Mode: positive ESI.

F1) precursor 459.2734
strong (>30%): 423.2516 [C27H35O4+ (loss of 2 H2O)] 441.2615 [C27H37O5+ (loss of H2O)] 327.1946 [C21H27O3+] 459.2720 [precursor] 405.2410 [C27H33O3+ (loss of 3 H2O)]
medium (5-30%): 424.2549 123.0801 [C8H11O+] 309.1839 [C21H25O2+] 442.2654 233.1529 [C15H21O2+] 121.0645 [C8H9O+] 173.0958 [C12H13O+] 137.0958 [C9H13O+] 85.0634
Annotation: Ion C27H39O6+, likely [M+H]+ of C27H38O6; structure open. Likely class: Steroids and steroid derivatives. Eluted at 241 s.

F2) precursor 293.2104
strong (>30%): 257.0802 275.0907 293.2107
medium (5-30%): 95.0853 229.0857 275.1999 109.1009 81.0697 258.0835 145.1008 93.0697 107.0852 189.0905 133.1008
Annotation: The ion is C18H29O3+. Much of the strong signal is not assigned to this ion. Eluted at 244 s.

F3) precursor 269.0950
strong (>30%): 223.0895 [C11H15N2OS+ (loss of CH2O2)] 251.0844 [C12H15N2O2S+ (loss of H2O)] 169.0426 [C7H9N2OS+]
medium (5-30%): 82.0650 [C5H8N+] 209.1166 [C12H17O3+ (loss of N2S)] 177.0881 163.0724 251.1272 139.0387 [C7H7O3+] 225.1111 181.0427 [C8H9N2OS+ (loss of C4H8O2)] 207.1004 [C12H15O3+ (loss of H2N2S)] 185.0805 150.0910 [C9H12NO+]
Annotation: Ion C12H17N2O3S+, likely [M+H]+ of C12H16N2O3S; structure open. Eluted at 236 s.

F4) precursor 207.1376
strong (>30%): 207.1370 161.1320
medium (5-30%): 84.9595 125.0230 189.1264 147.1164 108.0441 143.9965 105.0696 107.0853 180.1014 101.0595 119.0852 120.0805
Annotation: Neutral losses: H2O to 189.1264, CH2O2 to 161.1320, C2H4O2 to 147.1164. Fragments with one fitting formula: 161.1320 C12H17+, 147.1164 C11H15+, 119.0852 C9H11+, 107.0853 C8H11+, 105.0696 C8H9+, 101.0595 C5H9O2+. Eluted at 237 s.

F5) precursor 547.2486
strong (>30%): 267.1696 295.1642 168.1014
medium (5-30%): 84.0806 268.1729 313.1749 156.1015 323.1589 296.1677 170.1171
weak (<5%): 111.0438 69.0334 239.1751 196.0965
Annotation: Ranked ion formulas (unconfirmed): C24H39N2O12+, score 0.77. Assuming C24H39N2O12+: main product ions: 323.1589 C16H23N2O5+, 313.1749 C15H25N2O5+, 295.1642 C15H23N2O4+, 267.1696 C14H23N2O3+, 239.1751 C13H23N2O2+, 170.1171 C9H16NO2+, 168.1014 C9H14NO2+, 156.1015 C8H14NO2+, 111.0438 C6H7O2+, 84.0806 C5H10N+, 69.0334 C4H5O+. Eluted at 245 s.

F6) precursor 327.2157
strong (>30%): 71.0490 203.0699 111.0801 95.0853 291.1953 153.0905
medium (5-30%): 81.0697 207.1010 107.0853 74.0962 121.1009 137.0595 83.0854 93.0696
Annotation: Neutral losses: 2 H2O to 291.1953. Fragments with one fitting formula: 137.0595 C8H9O2+, 111.0801 C7H11O+, 107.0853 C8H11+, 95.0853 C7H11+, 93.0696 C7H9+, 83.0854 C6H11+, 81.0697 C6H9+, 74.0962 C4H12N+, 71.0490 C4H7O+. Eluted at 237 s.

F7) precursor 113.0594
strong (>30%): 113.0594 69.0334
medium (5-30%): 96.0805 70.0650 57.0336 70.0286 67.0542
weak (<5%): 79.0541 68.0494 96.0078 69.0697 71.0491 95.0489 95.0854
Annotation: Fragments with one fitting formula: 79.0541 C6H7+, 70.0286 C3H4NO+, 69.0697 C5H9+, 69.0334 C4H5O+, 68.0494 C4H6N+, 67.0542 C5H7+, 57.0336 C3H5O+. Eluted at 246 s.

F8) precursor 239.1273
strong (>30%): 239.1270 [precursor] 198.1119
medium (5-30%): 221.1166 [C13H17O3+ (loss of H2O)] 208.1088 [C12H16O3+•] 181.0854 [C10H13O3+ (loss of C3H6O)] 139.0386 [C7H7O3+] 161.0956 [C11H13O+ (loss of C2H6O3)] 153.0905 [C9H13O2+ (loss of C4H6O2)] 209.1164 [C12H17O3+ (loss of CH2O)] 165.0905 [C10H13O2+ (loss of C3H6O2)] 133.1008 [C10H13+] 193.1218 [C12H17O2+ (loss of CH2O2)]
weak (<5%): 189.0905 [C12H13O2+ (loss of CH6O2)] 109.0645 [C7H9O+]
Annotation: Ion C13H19O4+, likely [M+H]+ of C13H18O4; structure open. Eluted at 242 s.

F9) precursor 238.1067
strong (>30%): 138.0546 [C7H8NO2+] 238.1067 [precursor] 198.1119
medium (5-30%): 178.0856 [C10H12NO2+ (loss of C2H4O2)] 101.0594 [C5H9O2+] 150.0909 [C9H12NO+ (loss of C3H4O3)] 197.0803 [C10H13O4+ (loss of C2H3N)] 55.0544 [C4H7+] 83.0489 [C5H7O+] 153.0905 [C9H13O2+ (loss of C3H3NO2)] 221.1166
weak (<5%): 139.0387 [C7H7O3+ (loss of C5H9NO)] 137.0593 [C8H9O2+] 181.0856 [C10H13O3+ (loss of C2H3NO)]
Annotation: Ion C12H16NO4+, likely [M]+ of C12H16NO4; structure open. Eluted at 247 s.
Possible structures for C12H16NO4 [M]+ (probability): 12% COC(=O)c1ccc[n+](CCCCC(=O)O)c1 (in silico) | 88% something else

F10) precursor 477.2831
strong (>30%): 441.2611 [C27H37O5+ (loss of 2 H2O)] 477.2826 [precursor] 85.0646 [C5H9O+] 459.2728 [C27H39O6+ (loss of H2O)] 113.0594 [C6H9O2+] 311.1995 [C21H27O2+] 423.2509 [C27H35O4+ (loss of 3 H2O)] 405.2405 [C27H33O3+ (loss of H8O4)] 293.1888 71.0490 [C4H7O+]
medium (5-30%): 281.1530 283.1682 [C19H23O2+] 329.2124 401.2310 [C24H33O5+ (loss of C3H8O2)]
Annotation: Ion C27H41O7+, likely [M+H]+ of C27H40O7; structure open. Eluted at 237 s.

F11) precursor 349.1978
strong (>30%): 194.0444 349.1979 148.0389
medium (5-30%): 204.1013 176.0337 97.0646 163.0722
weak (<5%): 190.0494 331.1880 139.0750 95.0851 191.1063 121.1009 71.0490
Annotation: The ion is C18H30NaO5+. A better scan would help confirm this. Much of the strong signal is not assigned to this ion. Eluted at 236 s.

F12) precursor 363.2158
strong (>30%): 363.2157 [precursor] 187.0749 [C12H11O2+] 163.0723 95.0853 [C7H11+] 189.0906 [C12H13O2+] 345.2049 [C21H29O4+ (loss of H2O)] 207.0984 177.0879 217.1217 [C14H17O2+] 275.1270 [C16H19O4+ (loss of C5H12O)] 71.0490 [C4H7O+] 111.0802 [C7H11O+]
medium (5-30%): 109.0282 [C6H5O2+] 81.0697 [C6H9+]
Annotation: Ion formula probably C21H31O5+. Eluted at 242 s.

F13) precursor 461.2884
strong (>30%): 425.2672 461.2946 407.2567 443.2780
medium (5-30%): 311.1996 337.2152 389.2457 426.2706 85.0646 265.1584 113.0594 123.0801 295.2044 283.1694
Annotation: Neutral losses: H2O to 443.2780, 2 H2O to 425.2672, 3 H2O to 407.2567. Fragments with one fitting formula: 123.0801 C8H11O+, 113.0594 C6H9O2+, 85.0646 C5H9O+. Eluted at 239 s.

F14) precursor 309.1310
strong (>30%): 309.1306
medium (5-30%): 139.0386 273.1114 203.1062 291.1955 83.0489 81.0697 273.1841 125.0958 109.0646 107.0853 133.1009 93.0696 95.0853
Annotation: Fragments with one fitting formula: 139.0386 C7H7O3+, 133.1009 C10H13+, 125.0958 C8H13O+, 109.0646 C7H9O+, 107.0853 C8H11+, 95.0853 C7H11+, 93.0696 C7H9+, 83.0489 C5H7O+, 81.0697 C6H9+. Eluted at 237 s.

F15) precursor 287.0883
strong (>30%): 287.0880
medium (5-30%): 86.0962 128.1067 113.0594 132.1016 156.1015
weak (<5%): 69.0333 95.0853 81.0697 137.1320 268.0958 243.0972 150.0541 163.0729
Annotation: Fragments with one fitting formula: 156.1015 C8H14NO2+, 132.1016 C6H14NO2+, 128.1067 C7H14NO+, 113.0594 C6H9O2+, 86.0962 C5H12N+. Eluted at 244 s.

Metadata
Source: Alternaria
Acquired on: Q Exactive
Study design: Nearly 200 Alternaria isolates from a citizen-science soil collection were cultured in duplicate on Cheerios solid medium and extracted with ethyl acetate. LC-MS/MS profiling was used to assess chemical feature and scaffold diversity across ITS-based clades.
Sample: method: C18 reverse phase, positive ESI, Q Exactive; extract: ethyl acetate; time: 3 weeks; material: fungal culture extract
Dataset: Chemical and Genetic Fungal Diversity
